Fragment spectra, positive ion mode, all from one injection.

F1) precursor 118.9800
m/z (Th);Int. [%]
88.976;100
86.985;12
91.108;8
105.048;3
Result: Likely inorganic or metal-containing ion. A better scan would help confirm this. tR 572 s.

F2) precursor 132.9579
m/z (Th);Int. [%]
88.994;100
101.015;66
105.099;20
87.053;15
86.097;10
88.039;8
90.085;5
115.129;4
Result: Likely inorganic or metal-containing ion. A better scan would help confirm this. tR 572 s.

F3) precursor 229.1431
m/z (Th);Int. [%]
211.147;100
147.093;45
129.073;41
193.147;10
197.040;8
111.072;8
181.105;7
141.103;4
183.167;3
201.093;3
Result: The ion is C12H21O4+. A better scan would help confirm this. Much of the strong signal is not assigned to this ion. tR 573 s.

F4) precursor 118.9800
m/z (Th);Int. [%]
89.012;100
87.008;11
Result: Likely inorganic or metal-containing ion. A better scan would help confirm this. tR 574 s.

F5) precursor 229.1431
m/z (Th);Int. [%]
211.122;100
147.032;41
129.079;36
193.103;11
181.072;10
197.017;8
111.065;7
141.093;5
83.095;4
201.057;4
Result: The ion is C12H21O4+. A better scan would help confirm this. Much of the strong signal is not assigned to this ion. tR 574 s.

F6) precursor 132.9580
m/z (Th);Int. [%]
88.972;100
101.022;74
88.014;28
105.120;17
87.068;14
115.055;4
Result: Likely inorganic or metal-containing ion. A better scan would help confirm this. tR 574 s.

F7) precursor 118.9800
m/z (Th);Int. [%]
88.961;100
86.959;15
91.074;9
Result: Likely inorganic or metal-containing ion. A better scan would help confirm this. tR 575 s.

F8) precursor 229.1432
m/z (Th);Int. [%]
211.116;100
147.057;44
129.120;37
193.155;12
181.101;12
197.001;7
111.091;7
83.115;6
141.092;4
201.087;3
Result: The ion is C12H21O4+. A better scan would help confirm this. Much of the strong signal is not assigned to this ion. tR 575 s.

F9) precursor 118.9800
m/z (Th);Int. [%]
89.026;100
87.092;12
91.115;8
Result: Likely inorganic or metal-containing ion. A better scan would help confirm this. tR 575 s.

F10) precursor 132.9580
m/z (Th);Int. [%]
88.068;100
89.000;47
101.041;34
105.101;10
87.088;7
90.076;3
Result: Likely inorganic or metal-containing ion. A better scan would help confirm this. tR 576 s.

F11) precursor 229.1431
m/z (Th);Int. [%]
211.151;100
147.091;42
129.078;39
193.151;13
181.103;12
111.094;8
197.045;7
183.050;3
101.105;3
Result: The ion is C12H21O4+. A better scan would help confirm this. Much of the strong signal is not assigned to this ion. tR 576 s.

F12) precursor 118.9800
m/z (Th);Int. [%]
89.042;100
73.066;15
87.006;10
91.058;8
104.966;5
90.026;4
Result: Likely inorganic or metal-containing ion. A better scan would help confirm this. tR 577 s.

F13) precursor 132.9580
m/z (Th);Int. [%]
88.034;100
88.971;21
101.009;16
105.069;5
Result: Likely inorganic or metal-containing ion. A better scan would help confirm this. tR 577 s.

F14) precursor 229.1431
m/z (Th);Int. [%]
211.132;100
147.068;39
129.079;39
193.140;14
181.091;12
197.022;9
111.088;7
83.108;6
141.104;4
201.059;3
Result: Best ion formula, uncertain: C12H21O4+. A better scan would help confirm this. Much of the strong signal is not assigned to this ion. tR 577 s.

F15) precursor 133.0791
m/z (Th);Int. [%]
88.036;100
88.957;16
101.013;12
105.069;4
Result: Likely formula C5H12N2S ([M+H]+, ion C5H13N2S+). A better scan would help confirm this. tR 578 s.
Possible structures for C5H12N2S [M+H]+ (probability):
0.30 Tetramethylthiourea, CN(C)C(=S)N(C)C
0.24 N,N'-Diethylthiourea, CCNC(=S)NCC
0.05 3-ethyl-1,1-dimethylthiourea, CCNC(=S)N(C)C
0.41 other

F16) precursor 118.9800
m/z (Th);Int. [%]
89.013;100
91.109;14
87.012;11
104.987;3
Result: Likely inorganic or metal-containing ion. A better scan would help confirm this. tR 578 s.

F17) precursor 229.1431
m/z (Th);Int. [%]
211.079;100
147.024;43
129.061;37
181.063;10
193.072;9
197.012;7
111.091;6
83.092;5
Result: Best ion formula, uncertain: C12H21O4+. A better scan would help confirm this. Much of the strong signal is not assigned to this ion. tR 578 s.

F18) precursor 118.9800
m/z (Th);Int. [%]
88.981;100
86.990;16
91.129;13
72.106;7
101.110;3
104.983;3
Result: Likely inorganic or metal-containing ion. A better scan would help confirm this. tR 579 s.

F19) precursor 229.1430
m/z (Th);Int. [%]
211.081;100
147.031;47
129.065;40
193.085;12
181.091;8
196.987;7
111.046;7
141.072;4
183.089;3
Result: Best ion formula, uncertain: C12H21O4+. A better scan would help confirm this. Much of the strong signal is not assigned to this ion. tR 579 s.

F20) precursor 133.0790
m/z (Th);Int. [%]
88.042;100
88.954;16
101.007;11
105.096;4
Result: Best ion formula, uncertain: C5H13N2S+. A better scan would help confirm this. Much of the strong signal is not assigned to this ion. tR 580 s.

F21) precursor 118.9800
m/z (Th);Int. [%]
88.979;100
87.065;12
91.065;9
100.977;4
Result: Likely inorganic or metal-containing ion. A better scan would help confirm this. tR 580 s.

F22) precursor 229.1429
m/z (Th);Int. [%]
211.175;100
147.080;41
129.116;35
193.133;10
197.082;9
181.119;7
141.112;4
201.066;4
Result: Best ion formula, uncertain: C12H21O4+. A better scan would help confirm this. Much of the strong signal is not assigned to this ion. tR 580 s.

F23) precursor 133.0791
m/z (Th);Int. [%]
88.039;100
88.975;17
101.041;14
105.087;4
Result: Best ion formula, uncertain: C5H13N2S+. A better scan would help confirm this. Much of the strong signal is not assigned to this ion. tR 581 s.

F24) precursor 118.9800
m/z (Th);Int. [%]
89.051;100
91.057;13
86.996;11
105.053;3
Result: Likely inorganic or metal-containing ion. A better scan would help confirm this. tR 581 s.

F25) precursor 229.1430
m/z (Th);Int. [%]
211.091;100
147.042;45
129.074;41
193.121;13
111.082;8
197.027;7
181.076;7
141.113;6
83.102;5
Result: The ion is C12H21O4+. A better scan would help confirm this. Much of the strong signal is not assigned to this ion. tR 581 s.

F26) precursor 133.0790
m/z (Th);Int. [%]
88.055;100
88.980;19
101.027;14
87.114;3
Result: Best ion formula, uncertain: C5H13N2S+. A better scan would help confirm this. Much of the strong signal is not assigned to this ion. tR 582 s.

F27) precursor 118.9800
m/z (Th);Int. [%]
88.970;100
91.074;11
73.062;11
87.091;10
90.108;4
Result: Likely inorganic or metal-containing ion. A better scan would help confirm this. tR 582 s.

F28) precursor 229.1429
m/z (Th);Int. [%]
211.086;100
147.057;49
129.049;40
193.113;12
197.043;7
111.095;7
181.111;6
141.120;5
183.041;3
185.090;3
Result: The ion is C12H21O4+. A better scan would help confirm this. Much of the strong signal is not assigned to this ion. tR 582 s.

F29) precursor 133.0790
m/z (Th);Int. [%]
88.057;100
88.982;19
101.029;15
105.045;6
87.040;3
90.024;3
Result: Best ion formula, uncertain: C5H13N2S+. A better scan would help confirm this. Much of the strong signal is not assigned to this ion. tR 583 s.

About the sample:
Source: Homo sapiens
MS platform: LTQ Orbitrap Velos (Thermo Scientific)
Sample metadata: material: maternal plasma
Project: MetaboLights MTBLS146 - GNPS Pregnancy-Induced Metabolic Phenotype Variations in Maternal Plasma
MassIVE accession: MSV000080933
